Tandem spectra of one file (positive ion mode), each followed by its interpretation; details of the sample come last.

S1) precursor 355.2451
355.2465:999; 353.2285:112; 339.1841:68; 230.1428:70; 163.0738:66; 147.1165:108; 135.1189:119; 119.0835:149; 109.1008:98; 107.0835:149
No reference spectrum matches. No formula scored well. By mass alone: 147.1165 C11H15+, 109.1008 C8H13+. RT = 4.6 min

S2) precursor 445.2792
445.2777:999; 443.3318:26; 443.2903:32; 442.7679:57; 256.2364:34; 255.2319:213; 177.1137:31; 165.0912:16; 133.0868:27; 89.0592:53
C23H41O8+; most likely C23H40O8 as [M+H]+. No structure assigned. This scan alone may not settle the call. Estimated probability 0.86. RT = 4.7 min.
Peak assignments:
89.0592 = C4H9O2+
165.0912 = C10H13O2+
255.2319 = C16H31O2+
445.2777 = C23H41O8+ precursor

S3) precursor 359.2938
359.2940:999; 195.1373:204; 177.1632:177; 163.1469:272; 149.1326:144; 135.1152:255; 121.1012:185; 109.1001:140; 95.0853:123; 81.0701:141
Tentatively Lithocholic acid, CC(CCC(=O)O)C1CCC2C3CCC4CC(O)CCC4(C)C3CCC12C (C24H40O3, [M+H-H2O]+). Estimated probability 0.52. RT = 4.8 min.
Peak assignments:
81.0701 = C6H9+
95.0853 = C7H11+
109.1001 = C8H13+
121.1012 = C9H13+
149.1326 = C11H17+
163.1469 = C12H19+
177.1632 = C13H21+
195.1373 = C12H19O2+
359.2940 = C24H39O2+ precursor
Structure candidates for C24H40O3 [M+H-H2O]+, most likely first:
Lithocholic acid, CC(CCC(=O)O)C1CCC2C3CCC4CC(O)CCC4(C)C3CCC12C 52%
CC(CCC(=O)O)C1CCC2C3CCC4(O)CCCCC4(C)C3CCC12C 4%
CC(CCC(=O)O)C1CCC2C3CCC4CCCC(O)C4(C)C3CCC12C 4%
other 40%

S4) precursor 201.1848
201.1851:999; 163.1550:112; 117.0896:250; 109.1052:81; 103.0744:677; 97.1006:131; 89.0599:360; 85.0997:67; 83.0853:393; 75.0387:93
The ion is C12H25O2+. This scan alone may not settle the call. Estimated probability 0.98. RT = 4.8 min.
Peak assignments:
83.0853 = C6H11+
97.1006 = C7H13+
103.0744 = C5H11O2+
201.1851 = C12H25O2+ precursor

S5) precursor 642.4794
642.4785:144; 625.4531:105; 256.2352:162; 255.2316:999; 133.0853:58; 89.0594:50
[M+NH4]+ of C32H64O11; a weak lead is CCCCCCCCCCCCCC(=O)OCCOCCOCCOCCOCCOCCOCCOCCOCCO or something close to it. Estimated probability 0.66. RT = 4.8 min.
Peak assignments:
89.0594 = C4H9O2+
133.0853 = C6H13O3+
255.2316 = C16H31O2+
625.4531 = C32H65O11+
642.4785 = C32H68NO11+ precursor
Structure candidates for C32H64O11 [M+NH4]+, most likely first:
CCCCCCCCCCCCCC(=O)OCCOCCOCCOCCOCCOCCOCCOCCOCCO 66%
other 34%

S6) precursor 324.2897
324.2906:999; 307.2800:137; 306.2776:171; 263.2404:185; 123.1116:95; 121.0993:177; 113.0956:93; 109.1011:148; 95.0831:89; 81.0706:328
The ion is C20H38NO2+. RT = 4.8 min

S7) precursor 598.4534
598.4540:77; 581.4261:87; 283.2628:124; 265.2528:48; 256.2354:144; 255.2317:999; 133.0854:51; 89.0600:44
[M+NH4]+ of C30H60O10; probably CCCCCCCCCCCCCC(=O)OCCOCCOCCOCCOCCOCCOCCOCCO or a near isomer. Estimated probability 0.72. RT = 4.9 min.
Peak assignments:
89.0600 = C4H9O2+
133.0854 = C6H13O3+
255.2317 = C16H31O2+
265.2528 = C18H33O+
283.2628 = C18H35O2+
581.4261 = C30H61O10+
598.4540 = C30H64NO10+ precursor
Structure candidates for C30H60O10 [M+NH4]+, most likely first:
CCCCCCCCCCCCCC(=O)OCCOCCOCCOCCOCCOCCOCCOCCO 72%
other 28%

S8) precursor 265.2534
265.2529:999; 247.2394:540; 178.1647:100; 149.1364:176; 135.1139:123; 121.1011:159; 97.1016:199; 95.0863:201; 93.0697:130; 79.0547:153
The ion is C18H33O+. This scan alone may not settle the call. Estimated probability 0.97. RT = 4.9 min.
Peak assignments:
79.0547 = C6H7+
93.0697 = C7H9+
95.0863 = C7H11+
97.1016 = C7H13+
121.1011 = C9H13+
265.2529 = C18H33O+ precursor

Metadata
Organism: Homo sapiens
Acquired on: maXis
Material: feces (swab extract)
Extract: 90% ethanol
Title: AMG 500 09202016
Keywords: Fecal, American Gut, Vegetarian, Carnivore
